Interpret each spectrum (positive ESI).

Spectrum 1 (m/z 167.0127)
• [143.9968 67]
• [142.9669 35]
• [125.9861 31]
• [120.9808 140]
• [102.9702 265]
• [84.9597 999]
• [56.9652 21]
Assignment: Reads as inorganic or metal-containing ion. Confidence 0.80. Elutes at 311 s.

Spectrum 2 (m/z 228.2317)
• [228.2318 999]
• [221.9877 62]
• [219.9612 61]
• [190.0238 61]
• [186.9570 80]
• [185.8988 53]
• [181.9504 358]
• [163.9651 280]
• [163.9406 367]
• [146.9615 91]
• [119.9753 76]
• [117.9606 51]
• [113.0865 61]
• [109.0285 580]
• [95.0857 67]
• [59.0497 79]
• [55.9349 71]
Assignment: Reads as inorganic or metal-containing ion. Confidence 0.80. Elutes at 313 s.

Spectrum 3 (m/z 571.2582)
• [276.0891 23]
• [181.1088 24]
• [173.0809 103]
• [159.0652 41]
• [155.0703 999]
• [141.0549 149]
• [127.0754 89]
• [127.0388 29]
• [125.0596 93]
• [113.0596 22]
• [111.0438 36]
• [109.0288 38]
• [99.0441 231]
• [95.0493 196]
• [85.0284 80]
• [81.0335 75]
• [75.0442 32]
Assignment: Tentative composition C24H43O15+. Confidence 0.82. Elutes at 313 s.
Assigned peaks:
- 81.0335: C5H5O+
- 85.0284: C4H5O2+
- 95.0493: C6H7O+
- 99.0441: C5H7O2+
- 125.0596: C7H9O2+
- 127.0754: C7H11O2+
- 141.0549: C7H9O3+
- 155.0703: C8H11O3+
- 159.0652: C7H11O4+
- 173.0809: C8H13O4+

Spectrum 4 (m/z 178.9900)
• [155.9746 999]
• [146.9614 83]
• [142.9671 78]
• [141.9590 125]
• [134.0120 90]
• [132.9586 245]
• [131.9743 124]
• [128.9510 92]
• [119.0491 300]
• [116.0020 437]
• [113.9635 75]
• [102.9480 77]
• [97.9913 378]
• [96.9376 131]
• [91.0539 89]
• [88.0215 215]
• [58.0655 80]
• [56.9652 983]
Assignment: Reads as inorganic or metal-containing ion. Confidence 0.80. Elutes at 315 s.

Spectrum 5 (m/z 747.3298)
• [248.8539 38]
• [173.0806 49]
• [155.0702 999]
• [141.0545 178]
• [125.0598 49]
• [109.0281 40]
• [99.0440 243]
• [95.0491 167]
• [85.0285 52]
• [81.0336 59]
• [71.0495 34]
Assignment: Candidate ion formulas, none certain: C49H47O7+ 0.36. Low-mass fragments fit 85.0285 C4H5O2+, 81.0336 C5H5O+. Elutes at 317 s.

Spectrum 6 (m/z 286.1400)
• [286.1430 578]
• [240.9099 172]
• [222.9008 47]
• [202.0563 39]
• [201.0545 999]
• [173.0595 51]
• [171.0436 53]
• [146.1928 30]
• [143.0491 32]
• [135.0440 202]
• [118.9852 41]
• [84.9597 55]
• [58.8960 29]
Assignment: Candidate ion formulas, none certain: C10H25NO6P+ 0.14. Elutes at 318 s.

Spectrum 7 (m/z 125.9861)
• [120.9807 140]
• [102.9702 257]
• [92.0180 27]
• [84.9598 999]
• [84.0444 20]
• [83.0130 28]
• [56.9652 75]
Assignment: Likely calcium adduct ion: CaC3H4NO2+. Confidence 0.65. Elutes at 318 s.

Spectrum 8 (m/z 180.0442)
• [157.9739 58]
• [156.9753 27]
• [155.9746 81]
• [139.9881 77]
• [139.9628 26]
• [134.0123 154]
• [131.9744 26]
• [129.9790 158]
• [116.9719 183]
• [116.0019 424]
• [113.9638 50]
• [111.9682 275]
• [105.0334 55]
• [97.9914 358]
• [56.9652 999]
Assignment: Likely calcium adduct ion: CaC6H10N3O+. Confidence 0.52. Elutes at 319 s.

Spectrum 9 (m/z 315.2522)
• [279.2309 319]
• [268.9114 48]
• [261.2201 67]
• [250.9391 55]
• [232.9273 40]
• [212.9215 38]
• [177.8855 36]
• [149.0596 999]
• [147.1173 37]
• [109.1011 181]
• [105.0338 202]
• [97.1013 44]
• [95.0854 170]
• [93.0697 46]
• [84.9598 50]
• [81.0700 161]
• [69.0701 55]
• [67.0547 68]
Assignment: Tentative composition C18H35O4+. Confidence 0.83. Elutes at 320 s.
Assigned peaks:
- 67.0547: C5H7+
- 69.0701: C5H9+
- 81.0700: C6H9+
- 93.0697: C7H9+
- 95.0854: C7H11+
- 97.1013: C7H13+
- 105.0338: C7H5O+
- 109.1011: C8H13+
- 261.2201: C18H29O+ loss of 3 H2O
- 279.2309: C18H31O2+ loss of 2 H2O

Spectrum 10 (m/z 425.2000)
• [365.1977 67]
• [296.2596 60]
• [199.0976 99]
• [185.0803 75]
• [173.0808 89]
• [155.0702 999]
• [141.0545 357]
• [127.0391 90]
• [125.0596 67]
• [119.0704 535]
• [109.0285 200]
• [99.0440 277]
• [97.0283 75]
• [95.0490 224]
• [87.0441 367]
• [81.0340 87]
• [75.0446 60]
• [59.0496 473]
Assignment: Tentative composition C18H33O11+. Confidence 0.71. Elutes at 323 s.
Assigned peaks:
- 59.0496: C3H7O+
- 75.0446: C3H7O2+
- 81.0340: C5H5O+
- 87.0441: C4H7O2+
- 95.0490: C6H7O+
- 97.0283: C5H5O2+
- 99.0440: C5H7O2+
- 109.0285: C6H5O2+
- 119.0704: C5H11O3+
- 125.0596: C7H9O2+
- 127.0391: C6H7O3+
- 141.0545: C7H9O3+
- 155.0702: C8H11O3+
- 173.0808: C8H13O4+
- 185.0803: C9H13O4+
- 199.0976: C10H15O4+

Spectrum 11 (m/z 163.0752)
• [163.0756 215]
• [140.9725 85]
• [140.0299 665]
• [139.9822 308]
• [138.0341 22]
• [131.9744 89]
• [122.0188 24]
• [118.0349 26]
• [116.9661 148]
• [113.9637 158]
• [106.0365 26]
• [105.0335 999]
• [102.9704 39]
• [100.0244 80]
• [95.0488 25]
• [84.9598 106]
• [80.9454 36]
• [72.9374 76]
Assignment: The ion is C10H11O2+. Elutes at 323 s.

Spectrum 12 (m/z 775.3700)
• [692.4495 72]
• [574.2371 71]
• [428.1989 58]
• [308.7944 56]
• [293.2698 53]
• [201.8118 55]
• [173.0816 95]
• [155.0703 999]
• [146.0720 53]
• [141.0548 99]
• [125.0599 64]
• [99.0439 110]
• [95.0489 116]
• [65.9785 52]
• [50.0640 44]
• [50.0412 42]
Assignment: Low-mass fragments fit 155.0703 C8H11O3+, 141.0548 C7H9O3+, 125.0599 C7H9O2+. Elutes at 324 s.

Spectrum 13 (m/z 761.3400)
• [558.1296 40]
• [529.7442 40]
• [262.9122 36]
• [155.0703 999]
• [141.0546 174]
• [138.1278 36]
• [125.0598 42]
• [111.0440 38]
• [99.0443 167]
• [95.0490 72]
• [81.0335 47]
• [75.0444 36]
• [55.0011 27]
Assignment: Low-mass fragments fit 155.0703 C8H11O3+, 99.0443 C5H7O2+. Elutes at 326 s.

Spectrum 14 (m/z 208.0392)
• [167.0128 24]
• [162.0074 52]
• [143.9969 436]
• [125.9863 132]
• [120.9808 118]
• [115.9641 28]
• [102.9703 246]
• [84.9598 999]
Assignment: Likely calcium adduct ion: CaC7H10N3O2+. Confidence 0.80. Elutes at 327 s.

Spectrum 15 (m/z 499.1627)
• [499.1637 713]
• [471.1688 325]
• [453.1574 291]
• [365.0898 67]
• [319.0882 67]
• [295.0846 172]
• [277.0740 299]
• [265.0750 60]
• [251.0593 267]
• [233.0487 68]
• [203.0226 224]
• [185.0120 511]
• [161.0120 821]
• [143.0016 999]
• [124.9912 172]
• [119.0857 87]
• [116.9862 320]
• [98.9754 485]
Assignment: Candidate ion formulas, none certain: C23H33O8P2+ 0.10. Neutral losses: CO to 471.1688, CH2O2 to 453.1574. Low-mass fragments fit 119.0857 C9H11+. Elutes at 329 s.

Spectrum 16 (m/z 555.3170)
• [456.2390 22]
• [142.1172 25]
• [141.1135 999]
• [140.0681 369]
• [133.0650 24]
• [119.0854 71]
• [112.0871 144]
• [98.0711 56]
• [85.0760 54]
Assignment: Low-mass fragments fit 141.1135 C6H13N4+, 119.0854 C9H11+, 98.0711 C4H8N3+, 85.0760 C4H9N2+. Elutes at 330 s.

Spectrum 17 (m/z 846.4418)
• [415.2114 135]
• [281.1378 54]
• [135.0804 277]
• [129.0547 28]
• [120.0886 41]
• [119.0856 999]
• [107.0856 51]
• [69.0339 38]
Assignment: Low-mass fragments fit 119.0856 C9H11+, 107.0856 C8H11+. Elutes at 330 s.

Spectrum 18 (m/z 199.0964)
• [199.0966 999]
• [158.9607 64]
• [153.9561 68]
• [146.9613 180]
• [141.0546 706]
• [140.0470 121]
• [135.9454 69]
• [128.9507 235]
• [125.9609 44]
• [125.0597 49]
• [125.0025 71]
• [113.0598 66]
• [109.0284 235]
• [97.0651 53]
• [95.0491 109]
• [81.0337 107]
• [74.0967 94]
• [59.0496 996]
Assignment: The ion is C10H15O4+. This scan alone may not settle the call. Confidence 0.97. Elutes at 332 s.
Assigned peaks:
- 59.0496: C3H7O+
- 81.0337: C5H5O+
- 95.0491: C6H7O+
- 97.0651: C6H9O+
- 109.0284: C6H5O2+ loss of C4H10O2
- 113.0598: C6H9O2+ loss of C4H6O2
- 125.0597: C7H9O2+ loss of C3H6O2
- 140.0470: C7H8O3+•
- 141.0546: C7H9O3+ loss of C3H6O
- 199.0966: C10H15O4+ (precursor)

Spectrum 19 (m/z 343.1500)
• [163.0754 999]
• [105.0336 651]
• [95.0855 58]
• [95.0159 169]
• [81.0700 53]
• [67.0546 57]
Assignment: Candidate ion formulas, none certain: C16H27N2O2S2+ 0.42. Low-mass fragments fit 95.0855 C7H11+, 81.0700 C6H9+, 67.0546 C5H7+. Elutes at 333 s.

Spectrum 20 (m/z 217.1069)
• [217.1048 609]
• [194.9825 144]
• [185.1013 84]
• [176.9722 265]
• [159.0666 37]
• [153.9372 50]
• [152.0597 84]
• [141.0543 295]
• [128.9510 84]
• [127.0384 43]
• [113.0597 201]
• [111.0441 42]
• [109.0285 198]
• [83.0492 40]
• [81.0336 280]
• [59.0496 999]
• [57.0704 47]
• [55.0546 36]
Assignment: Candidate ion formulas, none certain: C10H17O5+ 0.53. The first would be C10H16O5 as [M+H]+. If C10H17O5+: fragments: 141.0543 C7H9O3+, 127.0384 C6H7O3+, 113.0597 C6H9O2+, 111.0441 C6H7O2+, 109.0285 C6H5O2+, 83.0492 C5H7O+, 81.0336 C5H5O+, 59.0496 C3H7O+, 57.0704 C4H9+. Elutes at 334 s.

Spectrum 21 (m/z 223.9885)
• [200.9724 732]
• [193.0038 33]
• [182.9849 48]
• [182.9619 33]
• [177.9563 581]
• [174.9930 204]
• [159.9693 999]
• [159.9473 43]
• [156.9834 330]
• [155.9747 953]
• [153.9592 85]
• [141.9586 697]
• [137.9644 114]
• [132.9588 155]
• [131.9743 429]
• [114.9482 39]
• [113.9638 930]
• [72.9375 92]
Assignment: Reads as inorganic or metal-containing ion. Confidence 0.80. Elutes at 334 s.

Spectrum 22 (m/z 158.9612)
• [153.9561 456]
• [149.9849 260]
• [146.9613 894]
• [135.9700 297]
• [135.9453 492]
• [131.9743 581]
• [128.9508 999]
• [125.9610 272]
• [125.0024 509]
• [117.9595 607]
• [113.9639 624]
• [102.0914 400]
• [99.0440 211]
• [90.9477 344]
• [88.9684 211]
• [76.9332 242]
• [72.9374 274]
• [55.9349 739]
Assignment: Reads as inorganic or metal-containing ion. Confidence 0.80. Elutes at 336 s.

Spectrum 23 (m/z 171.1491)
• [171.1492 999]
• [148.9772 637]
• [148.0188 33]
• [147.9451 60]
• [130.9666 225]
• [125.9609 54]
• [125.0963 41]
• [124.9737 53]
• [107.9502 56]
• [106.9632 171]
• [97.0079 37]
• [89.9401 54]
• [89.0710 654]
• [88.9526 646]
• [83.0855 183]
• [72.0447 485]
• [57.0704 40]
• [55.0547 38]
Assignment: The ion is C9H19N2O+. Elutes at 338 s.

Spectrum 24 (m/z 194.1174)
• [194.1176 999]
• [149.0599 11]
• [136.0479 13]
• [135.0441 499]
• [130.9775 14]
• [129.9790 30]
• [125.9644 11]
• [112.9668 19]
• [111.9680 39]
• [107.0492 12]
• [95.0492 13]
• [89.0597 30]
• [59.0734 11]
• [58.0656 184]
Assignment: Tentatively (4-carboxyphenyl)methyl-trimethylazanium, C[N+](C)(C)Cc1ccc(C(=O)O)cc1 (C11H16NO2, [M]+). Confidence 0.57. Elutes at 338 s.
Assigned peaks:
- 58.0656: C3H8N+
- 135.0441: C8H7O2+ loss of C3H9N
- 194.1176: C11H16NO2+ (precursor)
Chance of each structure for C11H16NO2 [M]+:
- (4-carboxyphenyl)methyl-trimethylazanium, C[N+](C)(C)Cc1ccc(C(=O)O)cc1: 0.57
- (3-carboxyphenyl)methyl-trimethylazanium, C[N+](C)(C)Cc1cccc(C(=O)O)c1: 0.06
- other: 0.37

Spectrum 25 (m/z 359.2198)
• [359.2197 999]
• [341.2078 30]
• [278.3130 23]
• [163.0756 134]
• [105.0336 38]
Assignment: Tentative composition C20H32NaO4+. This scan alone may not settle the call. Confidence 0.81. Elutes at 339 s.
Assigned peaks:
- 105.0336: C7H5O+
- 163.0756: C10H11O2+
- 341.2078: C20H30NaO3+ loss of H2O
- 359.2197: C20H32NaO4+ (precursor)

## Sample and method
Organism: Homo sapiens
Mass spectrometer: Q Exactive
Preparation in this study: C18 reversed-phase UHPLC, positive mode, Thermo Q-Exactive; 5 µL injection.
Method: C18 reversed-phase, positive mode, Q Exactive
Time: waking
Study: SEED - - part 1 Jan 2018
Repository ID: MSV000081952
